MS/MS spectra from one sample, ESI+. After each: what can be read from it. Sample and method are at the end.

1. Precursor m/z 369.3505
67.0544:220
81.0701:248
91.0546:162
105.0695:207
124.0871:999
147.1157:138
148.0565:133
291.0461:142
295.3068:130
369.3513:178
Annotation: Best ion formula, uncertain: C27H45+. This spectrum alone may not be enough to confirm it. Some main peaks are unassigned, so the spectrum may be mixed. Elutes at 718 s. Energy setting: 40.

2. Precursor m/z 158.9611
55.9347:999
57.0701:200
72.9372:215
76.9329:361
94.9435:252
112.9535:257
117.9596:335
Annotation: Reads as inorganic or metal-containing ion. Elutes at 718 s. Energy setting: 40.

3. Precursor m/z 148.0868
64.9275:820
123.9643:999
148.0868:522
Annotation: Reads as inorganic or metal-containing ion. This scan alone may not settle the call. Elutes at 719 s. Energy setting: 40.

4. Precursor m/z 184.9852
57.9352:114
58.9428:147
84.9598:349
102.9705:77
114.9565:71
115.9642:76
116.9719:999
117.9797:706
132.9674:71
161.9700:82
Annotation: Reads as inorganic or metal-containing ion. Elutes at 719 s. Energy setting: 40.

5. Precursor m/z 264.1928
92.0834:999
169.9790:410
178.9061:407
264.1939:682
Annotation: Best ion formula, uncertain: C12H22N7+. Another ion of the same compound would help confirm this. Some main peaks are unassigned, so the spectrum may be mixed. Elutes at 722 s. Energy setting: 40.

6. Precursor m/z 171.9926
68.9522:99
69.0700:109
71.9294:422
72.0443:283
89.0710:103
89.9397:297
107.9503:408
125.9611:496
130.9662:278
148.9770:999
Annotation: Reads as inorganic or metal-containing ion. Elutes at 723 s. Energy setting: 40.

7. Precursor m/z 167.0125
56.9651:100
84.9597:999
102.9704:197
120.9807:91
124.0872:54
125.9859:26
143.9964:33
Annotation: Reads as inorganic or metal-containing ion. Elutes at 724 s. Energy setting: 40.

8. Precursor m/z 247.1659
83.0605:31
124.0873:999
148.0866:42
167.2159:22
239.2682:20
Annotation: Best ion formula, uncertain: C12H19N6+. Elutes at 724 s. Energy setting: 40.
Annotated peaks: 124.0873 = C6H10N3+ | 148.0866 = C8H10N3+

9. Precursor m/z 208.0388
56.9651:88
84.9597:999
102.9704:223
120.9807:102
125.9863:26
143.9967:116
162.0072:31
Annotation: Reads as inorganic or metal-containing ion. Elutes at 726 s. Energy setting: 40.

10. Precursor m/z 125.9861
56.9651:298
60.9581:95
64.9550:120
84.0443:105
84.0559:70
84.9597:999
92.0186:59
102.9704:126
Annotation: Reads as inorganic or metal-containing ion. Elutes at 726 s. Energy setting: 40.

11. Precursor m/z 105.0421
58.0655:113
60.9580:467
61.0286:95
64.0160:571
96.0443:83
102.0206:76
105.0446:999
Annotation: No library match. No confident formula. Elutes at 726 s. Energy setting: 40.

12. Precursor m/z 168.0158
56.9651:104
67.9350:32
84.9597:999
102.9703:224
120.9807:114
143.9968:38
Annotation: Reads as inorganic or metal-containing ion. Elutes at 729 s. Energy setting: 40.

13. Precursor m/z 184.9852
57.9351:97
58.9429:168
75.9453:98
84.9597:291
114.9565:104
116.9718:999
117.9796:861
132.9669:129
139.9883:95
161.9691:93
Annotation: Reads as inorganic or metal-containing ion. Elutes at 730 s. Energy setting: 40.

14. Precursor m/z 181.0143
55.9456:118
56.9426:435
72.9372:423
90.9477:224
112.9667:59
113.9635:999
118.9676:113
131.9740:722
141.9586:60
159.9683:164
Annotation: Reads as inorganic or metal-containing ion. The spectrum may be mixed. Elutes at 730 s. Energy setting: 40.

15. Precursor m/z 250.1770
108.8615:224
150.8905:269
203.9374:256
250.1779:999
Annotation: Best ion formula, uncertain: C13H25NNaO2+. Another ion of the same compound would help confirm this. Elutes at 733 s. Energy setting: 40.

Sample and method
Species: Canis lupus familiaris
Mass spectrometer: Thermo Q Exactive Orbitrap
Material: serum
Sample: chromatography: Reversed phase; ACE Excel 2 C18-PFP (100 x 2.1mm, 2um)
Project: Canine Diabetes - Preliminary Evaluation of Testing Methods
